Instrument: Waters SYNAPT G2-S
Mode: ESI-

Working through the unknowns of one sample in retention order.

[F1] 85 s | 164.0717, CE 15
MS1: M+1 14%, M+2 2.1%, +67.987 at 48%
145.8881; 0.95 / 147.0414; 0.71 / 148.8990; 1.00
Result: Best ion formula, uncertain: C9H10NO2-. This scan alone may not settle the call.

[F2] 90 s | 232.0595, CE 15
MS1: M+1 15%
91.0544; 0.07 / 102.9486; 0.20 / 103.0534; 0.06 / 104.0596; 0.10 / 147.0436; 1.00 C7H8NaO2- loss of C3H3NO2 / 148.0500; 0.10 / 156.8940; 0.06 / 164.0713; 0.94 C9H10NO2- loss of CHNaO2 / 165.0748; 0.14 / 177.0931; 0.16 / 184.9779; 0.10 / 216.8609; 0.06
Result: Best ion formula, uncertain: C10H11NNaO4-. Another ion of the same compound would help confirm this. Confidence 0.61.

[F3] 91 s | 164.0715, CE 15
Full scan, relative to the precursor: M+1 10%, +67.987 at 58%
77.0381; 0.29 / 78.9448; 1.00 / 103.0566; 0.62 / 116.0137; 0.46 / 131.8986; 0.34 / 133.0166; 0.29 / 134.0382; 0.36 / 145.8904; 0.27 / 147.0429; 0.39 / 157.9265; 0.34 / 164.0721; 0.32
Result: Best ion formula, uncertain: C9H10NO2-. This scan alone may not settle the call.

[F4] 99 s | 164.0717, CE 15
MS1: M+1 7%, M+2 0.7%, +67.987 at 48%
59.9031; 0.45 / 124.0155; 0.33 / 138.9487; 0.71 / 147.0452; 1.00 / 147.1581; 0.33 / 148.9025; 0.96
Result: Best ion formula, uncertain: C9H10NO2-. This scan alone may not settle the call. Some main peaks are unassigned, so the spectrum may be mixed.

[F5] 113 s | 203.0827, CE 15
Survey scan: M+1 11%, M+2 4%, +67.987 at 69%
99.9404; 0.10 / 116.0507; 1.00 C8H6N- loss of C3H5NO2 / 117.0543; 0.17 / 135.0426; 0.10 / 142.0605; 0.04 / 142.0663; 0.16 C10H8N- loss of CH3NO2 / 143.0649; 0.07 / 161.0478; 0.21 C9H7NO2-• / 162.0459; 0.07 / 166.8689; 0.07 / 167.8683; 0.10 / 203.0820; 0.13 C11H11N2O2- (precursor)
Result: C11H11N2O2-; most likely C11H12N2O2 as [M-H]-. No structure assigned. This scan alone may not settle the call. Confidence 0.85.
Structure candidates for C11H12N2O2 [M-H]-, most likely first: Tryptophan, NC(Cc1c[nH]c2ccccc12)C(=O)O (0.26); none of these (0.74)

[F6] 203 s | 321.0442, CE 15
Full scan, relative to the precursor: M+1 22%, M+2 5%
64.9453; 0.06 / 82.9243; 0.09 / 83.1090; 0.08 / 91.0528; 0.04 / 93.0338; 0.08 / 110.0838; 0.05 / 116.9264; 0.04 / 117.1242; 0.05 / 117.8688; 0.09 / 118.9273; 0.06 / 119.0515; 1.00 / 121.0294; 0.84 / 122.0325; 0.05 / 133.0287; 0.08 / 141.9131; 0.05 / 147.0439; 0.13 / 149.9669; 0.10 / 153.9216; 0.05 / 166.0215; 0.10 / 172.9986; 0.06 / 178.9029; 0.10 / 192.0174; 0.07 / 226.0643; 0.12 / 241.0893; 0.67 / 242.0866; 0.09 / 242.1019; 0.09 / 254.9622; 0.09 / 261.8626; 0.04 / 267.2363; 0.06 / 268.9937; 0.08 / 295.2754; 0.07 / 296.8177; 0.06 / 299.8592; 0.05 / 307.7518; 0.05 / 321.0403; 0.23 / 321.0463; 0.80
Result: The ion is C15H13O6S-. This scan alone may not settle the call.

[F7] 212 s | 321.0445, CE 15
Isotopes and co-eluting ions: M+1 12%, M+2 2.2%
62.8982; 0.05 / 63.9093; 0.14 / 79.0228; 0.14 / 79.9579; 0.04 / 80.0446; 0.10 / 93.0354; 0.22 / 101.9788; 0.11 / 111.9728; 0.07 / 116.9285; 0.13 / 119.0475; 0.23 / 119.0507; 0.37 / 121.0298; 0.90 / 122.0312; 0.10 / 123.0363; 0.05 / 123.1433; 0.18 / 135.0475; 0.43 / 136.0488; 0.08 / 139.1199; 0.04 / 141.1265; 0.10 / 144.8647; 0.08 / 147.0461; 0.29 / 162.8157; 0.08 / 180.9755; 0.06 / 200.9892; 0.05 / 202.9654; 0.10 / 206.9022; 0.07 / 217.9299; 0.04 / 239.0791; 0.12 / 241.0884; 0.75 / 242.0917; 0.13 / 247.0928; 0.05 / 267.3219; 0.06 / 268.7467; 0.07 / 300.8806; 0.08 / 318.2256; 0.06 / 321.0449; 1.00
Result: The ion is C15H13O6S-.

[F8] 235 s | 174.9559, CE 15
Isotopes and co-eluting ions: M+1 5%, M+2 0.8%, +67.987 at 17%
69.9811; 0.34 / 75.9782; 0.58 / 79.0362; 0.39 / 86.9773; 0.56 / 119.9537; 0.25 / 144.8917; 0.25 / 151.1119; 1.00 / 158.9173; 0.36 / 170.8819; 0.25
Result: Reads as inorganic or metal-containing ion. This scan alone may not settle the call. Confidence 0.78.

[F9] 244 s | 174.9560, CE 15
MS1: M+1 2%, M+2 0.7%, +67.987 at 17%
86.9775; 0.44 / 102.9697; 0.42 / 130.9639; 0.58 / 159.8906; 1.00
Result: Reads as inorganic or metal-containing ion. Confidence 0.80.

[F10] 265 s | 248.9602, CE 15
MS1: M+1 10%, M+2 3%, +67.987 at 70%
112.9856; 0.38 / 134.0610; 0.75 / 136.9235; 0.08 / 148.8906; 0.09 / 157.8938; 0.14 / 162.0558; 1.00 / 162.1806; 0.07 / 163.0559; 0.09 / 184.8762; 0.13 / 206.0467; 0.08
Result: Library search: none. Formula: undetermined.

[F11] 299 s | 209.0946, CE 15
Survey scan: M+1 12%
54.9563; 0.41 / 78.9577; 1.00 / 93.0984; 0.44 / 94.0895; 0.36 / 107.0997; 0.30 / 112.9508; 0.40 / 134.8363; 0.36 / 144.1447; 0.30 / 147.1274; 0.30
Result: Best ion formula, uncertain: C8H18O4P-. This scan alone may not settle the call. Some main peaks are unassigned, so the spectrum may be mixed.

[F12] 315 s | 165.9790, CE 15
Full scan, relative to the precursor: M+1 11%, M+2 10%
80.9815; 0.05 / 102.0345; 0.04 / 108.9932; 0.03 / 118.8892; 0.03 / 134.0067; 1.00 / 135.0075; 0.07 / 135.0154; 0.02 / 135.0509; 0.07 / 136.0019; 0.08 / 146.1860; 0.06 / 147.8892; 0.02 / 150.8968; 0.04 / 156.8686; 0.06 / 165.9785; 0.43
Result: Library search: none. Candidate ion formulas, none certain: C7H4NS2- (score 0.70, explains 28%). If right, neutral C7H5NS2, [M-H]-. If C7H4NS2-: fragment formulas: 134.0067 C7H4NS-, 102.0345 C7H4N-.

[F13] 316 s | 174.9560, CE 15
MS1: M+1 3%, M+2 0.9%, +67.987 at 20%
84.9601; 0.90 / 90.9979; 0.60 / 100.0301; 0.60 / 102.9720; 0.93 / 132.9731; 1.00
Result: Reads as inorganic or metal-containing ion. This scan alone may not settle the call. Confidence 0.78.

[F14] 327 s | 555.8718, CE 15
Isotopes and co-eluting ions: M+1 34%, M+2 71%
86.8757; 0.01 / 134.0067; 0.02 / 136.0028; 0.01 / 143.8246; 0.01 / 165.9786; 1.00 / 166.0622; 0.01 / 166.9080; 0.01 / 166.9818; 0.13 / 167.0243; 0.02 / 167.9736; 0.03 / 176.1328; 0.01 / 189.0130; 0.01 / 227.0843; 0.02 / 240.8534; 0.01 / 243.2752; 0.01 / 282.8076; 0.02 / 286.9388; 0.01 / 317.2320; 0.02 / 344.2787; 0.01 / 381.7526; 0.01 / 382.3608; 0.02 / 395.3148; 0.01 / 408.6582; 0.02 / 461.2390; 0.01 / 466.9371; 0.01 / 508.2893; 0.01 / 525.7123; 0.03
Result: Reads as inorganic or metal-containing ion. Confidence 0.80.

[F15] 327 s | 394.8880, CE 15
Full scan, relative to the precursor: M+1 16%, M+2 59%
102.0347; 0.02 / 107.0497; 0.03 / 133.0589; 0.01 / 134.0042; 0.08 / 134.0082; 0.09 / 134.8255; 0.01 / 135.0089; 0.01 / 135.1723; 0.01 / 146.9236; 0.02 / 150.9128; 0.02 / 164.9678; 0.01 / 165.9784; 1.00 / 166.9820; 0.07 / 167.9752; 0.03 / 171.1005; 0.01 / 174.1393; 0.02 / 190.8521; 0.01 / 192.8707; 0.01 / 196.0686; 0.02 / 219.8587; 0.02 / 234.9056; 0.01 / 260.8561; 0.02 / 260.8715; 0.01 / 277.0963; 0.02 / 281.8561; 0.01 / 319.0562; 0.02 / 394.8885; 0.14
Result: Reads as inorganic or metal-containing ion. Confidence 0.80.
